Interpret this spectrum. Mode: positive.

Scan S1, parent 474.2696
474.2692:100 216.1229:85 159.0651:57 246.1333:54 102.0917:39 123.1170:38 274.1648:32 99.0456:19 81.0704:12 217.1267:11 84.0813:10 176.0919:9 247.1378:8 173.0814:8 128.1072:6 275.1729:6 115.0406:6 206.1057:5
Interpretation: Ion C23H40NO9+, likely [M+H]+ of C23H39NO9; structure open. A better scan would help confirm this. Observed at 167 s.
Chance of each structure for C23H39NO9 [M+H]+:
  COC(=O)CCC(=O)OCCOCCN1C(C)(C)CC(OC(=O)CCC(=O)OC)CC1(C)C (in silico) 0.16
  something else 0.84

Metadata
Listed for the study as a whole: Homo sapiens, environmental samples
Acquired on: Orbitrap (Q-Exactive)
Study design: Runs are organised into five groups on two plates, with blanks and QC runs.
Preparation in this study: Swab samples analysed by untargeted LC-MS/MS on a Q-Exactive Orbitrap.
Material: swab
Repository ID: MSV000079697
